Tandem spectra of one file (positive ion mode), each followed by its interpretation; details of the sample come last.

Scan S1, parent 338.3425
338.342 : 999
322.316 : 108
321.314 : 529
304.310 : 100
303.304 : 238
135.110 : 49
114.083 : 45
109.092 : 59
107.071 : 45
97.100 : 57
Best ion formula, uncertain: C22H44NO+. Retention time: 34.2 min.
Annotated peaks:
  97.100 C7H13+
  303.304 C22H39+ (loss of H2O + NH3)
  321.314 C22H41O+ (loss of NH3)
  338.342 C22H44NO+ precursor

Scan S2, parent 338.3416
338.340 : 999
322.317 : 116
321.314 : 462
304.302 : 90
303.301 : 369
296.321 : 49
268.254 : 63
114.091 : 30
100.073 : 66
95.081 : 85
Best ion formula, uncertain: C22H44NO+. Retention time: 34.3 min.

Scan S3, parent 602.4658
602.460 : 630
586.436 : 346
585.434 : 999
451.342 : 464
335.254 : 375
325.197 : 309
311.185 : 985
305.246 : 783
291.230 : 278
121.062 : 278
Best ion formula, uncertain: C33H64NO8+. Retention time: 30.2 min.
Annotated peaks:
  291.230 C19H31O2+
  305.246 C20H33O2+
  311.185 C17H27O5+
  585.434 C33H61O8+ (loss of NH3)
  602.460 C33H64NO8+ precursor

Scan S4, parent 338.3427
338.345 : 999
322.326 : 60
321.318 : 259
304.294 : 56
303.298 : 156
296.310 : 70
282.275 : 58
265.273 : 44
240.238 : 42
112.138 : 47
Best ion formula, uncertain: C22H44NO+. Retention time: 34.3 min.

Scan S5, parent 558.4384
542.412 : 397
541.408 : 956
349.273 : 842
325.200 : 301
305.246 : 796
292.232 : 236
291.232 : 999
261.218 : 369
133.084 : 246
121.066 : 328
Losses from the precursor: NH3 to 541.408. Retention time: 30.3 min.

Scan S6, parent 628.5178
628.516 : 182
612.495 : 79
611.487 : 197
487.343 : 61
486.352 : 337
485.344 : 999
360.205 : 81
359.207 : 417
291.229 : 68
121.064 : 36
Losses from the precursor: NH3 to 611.487. Tentative formulas, best first: C36H70NO7+ (score 0.40, explains 88%). Retention time: 35.0 min.

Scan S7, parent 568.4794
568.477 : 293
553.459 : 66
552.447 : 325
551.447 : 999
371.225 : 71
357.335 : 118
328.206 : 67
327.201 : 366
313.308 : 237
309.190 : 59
Tentatively CCCCCCCCCCCCCCCCOCCOCCOCCOCCOCCOCCOCCO or a related isomer (C30H62O8, [M+NH4]+). Likely class: Organooxygen compounds. Retention time: 33.0 min.
Ranked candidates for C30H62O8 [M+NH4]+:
  CCCCCCCCCCCCCCCCOCCOCCOCCOCCOCCOCCOCCO, p=0.52
  CCCCCCCCC(CCCCCC)COCCOCCOCCOCCOCCOCCOCCO, p=0.04
  something else, p=0.44
Annotated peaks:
  309.190 C14H29O7+
  327.201 C14H31O8+
  551.447 C30H63O8+ (loss of NH3)
  568.477 C30H66NO8+ precursor

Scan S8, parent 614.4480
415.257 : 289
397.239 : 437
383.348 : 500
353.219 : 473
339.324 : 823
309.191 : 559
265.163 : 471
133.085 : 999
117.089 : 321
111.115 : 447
Best ion formula, uncertain: C30H64NO11+. Retention time: 32.2 min.

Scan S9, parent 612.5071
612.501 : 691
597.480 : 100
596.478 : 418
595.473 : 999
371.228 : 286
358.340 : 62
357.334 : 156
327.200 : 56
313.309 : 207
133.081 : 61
Best ion formula, uncertain: C32H70NO9+. Retention time: 33.0 min.
Annotated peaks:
  313.309 C20H41O2+
  327.200 C14H31O8+
  371.228 C16H35O9+
  595.473 C32H67O9+ (loss of NH3)
  612.501 C32H70NO9+ precursor

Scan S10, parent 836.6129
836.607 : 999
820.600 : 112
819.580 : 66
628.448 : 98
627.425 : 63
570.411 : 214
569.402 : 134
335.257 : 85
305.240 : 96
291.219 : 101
Losses from the precursor: NH3 to 819.580. Retention time: 30.2 min.

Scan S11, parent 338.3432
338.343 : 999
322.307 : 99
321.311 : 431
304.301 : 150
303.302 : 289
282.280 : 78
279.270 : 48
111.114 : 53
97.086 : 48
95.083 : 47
Best ion formula, uncertain: C22H44NO+. Retention time: 34.3 min.

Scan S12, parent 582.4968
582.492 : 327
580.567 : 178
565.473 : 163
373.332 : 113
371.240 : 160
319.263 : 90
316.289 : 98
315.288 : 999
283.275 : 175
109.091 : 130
Losses from the precursor: NH3 to 565.473. Retention time: 33.0 min.

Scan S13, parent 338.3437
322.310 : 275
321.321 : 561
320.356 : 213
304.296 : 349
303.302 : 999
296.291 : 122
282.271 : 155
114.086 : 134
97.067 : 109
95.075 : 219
Best ion formula, uncertain: C22H44NO+. Retention time: 34.3 min.

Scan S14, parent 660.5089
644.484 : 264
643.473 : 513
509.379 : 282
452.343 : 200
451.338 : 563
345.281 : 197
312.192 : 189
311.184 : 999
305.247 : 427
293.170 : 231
Best ion formula, uncertain: C36H70NO9+. Retention time: 30.7 min.
Annotated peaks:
  305.247 C20H33O2+
  311.184 C17H27O5+
  345.281 C23H37O2+
  643.473 C36H67O9+ (loss of NH3)

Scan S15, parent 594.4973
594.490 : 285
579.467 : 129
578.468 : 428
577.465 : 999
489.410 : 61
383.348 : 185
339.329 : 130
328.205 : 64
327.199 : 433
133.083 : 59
Best ion formula, uncertain: C32H68NO8+. A better scan would help confirm this. Retention time: 33.2 min.
Annotated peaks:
  327.199 C14H31O8+
  489.410 C28H57O6+ (loss of C4H11NO2)
  577.465 C32H65O8+ (loss of NH3)
  594.490 C32H68NO8+ precursor

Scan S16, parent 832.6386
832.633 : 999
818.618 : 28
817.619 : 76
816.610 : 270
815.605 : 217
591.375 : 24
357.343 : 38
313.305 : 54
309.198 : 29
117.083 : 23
Best ion formula, uncertain: C42H90NO14+. Retention time: 32.7 min.
Annotated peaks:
  815.605 C42H87O14+ (loss of NH3)
  816.610 C41H86NO14+ (loss of CH4)
  832.633 C42H90NO14+ precursor

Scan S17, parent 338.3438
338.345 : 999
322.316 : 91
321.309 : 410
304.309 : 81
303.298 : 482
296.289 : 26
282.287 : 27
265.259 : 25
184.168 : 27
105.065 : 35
Best ion formula, uncertain: C22H44NO+. Retention time: 34.3 min.

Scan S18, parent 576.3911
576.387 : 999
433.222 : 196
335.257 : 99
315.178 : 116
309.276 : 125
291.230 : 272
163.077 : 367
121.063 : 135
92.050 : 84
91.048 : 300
Ion C33H54NO7+, likely [M+NH4]+ of C33H50O7; structure open. Retention time: 30.5 min.
Annotated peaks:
  163.077 C10H11O2+
  291.230 C19H31O2+
  335.257 C21H35O3+
  433.222 C24H33O7+ (loss of C9H21N)
  576.387 C33H54NO7+ precursor

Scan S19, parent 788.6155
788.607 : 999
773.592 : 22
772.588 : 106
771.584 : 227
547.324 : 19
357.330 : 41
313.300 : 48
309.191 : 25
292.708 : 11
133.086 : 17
Best ion formula, uncertain: C40H86NO13+. A better scan would help confirm this. Retention time: 32.7 min.
Annotated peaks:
  133.086 C6H13O3+
  309.191 C14H29O7+
  771.584 C40H83O13+ (loss of NH3)
  788.607 C40H86NO13+ precursor

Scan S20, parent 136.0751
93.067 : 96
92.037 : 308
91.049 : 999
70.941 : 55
Best ion formula, uncertain: C8H10NO+. A better scan would help confirm this. Some main peaks are unassigned, so the spectrum may be mixed. Retention time: 41.3 min.

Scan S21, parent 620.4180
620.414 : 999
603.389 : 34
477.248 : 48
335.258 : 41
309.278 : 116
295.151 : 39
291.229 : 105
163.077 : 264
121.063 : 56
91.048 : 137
Losses from the precursor: NH3 to 603.389. Retention time: 30.4 min.

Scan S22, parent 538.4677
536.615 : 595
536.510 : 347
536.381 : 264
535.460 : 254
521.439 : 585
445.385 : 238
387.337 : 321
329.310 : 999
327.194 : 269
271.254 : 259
Losses from the precursor: NH3 to 521.439. Retention time: 33.5 min.

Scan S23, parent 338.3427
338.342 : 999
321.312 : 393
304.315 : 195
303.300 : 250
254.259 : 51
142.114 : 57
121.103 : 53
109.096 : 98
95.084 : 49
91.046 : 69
Best ion formula, uncertain: C22H44NO+. Retention time: 34.3 min.
Annotated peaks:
  95.084 C7H11+
  121.103 C9H13+
  321.312 C22H41O+ (loss of NH3)
  338.342 C22H44NO+ precursor

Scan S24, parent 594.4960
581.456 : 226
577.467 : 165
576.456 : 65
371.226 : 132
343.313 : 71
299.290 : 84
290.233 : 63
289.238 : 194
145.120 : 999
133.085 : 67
Best ion formula, uncertain: C32H68NO8+. Some main peaks are unassigned, so the spectrum may be mixed. Retention time: 31.8 min.

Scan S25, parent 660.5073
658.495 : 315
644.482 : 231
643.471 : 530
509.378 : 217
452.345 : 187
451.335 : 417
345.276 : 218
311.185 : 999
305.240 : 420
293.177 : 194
Best ion formula, uncertain: C36H70NO9+. Retention time: 30.5 min.

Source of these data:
Organisms in the study include: Salinispora, Pseudomonas stutzeri, Pseudomonas plecoglossicida, Bacillus velezensis
Instrument: micrOTOF-Q II
Study design: Marine bacterial isolates were grown in A1 liquid medium and extracted with ethyl acetate for molecular networking. The runs cover different isolates plus a medium control.
Preparation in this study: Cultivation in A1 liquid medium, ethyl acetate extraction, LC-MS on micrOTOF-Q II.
This injection: material: culture extract; extract: ethyl acetate; medium: A1 liquid medium
Study: Dataset Creation from GNPS Molcular Networking - LOTE03
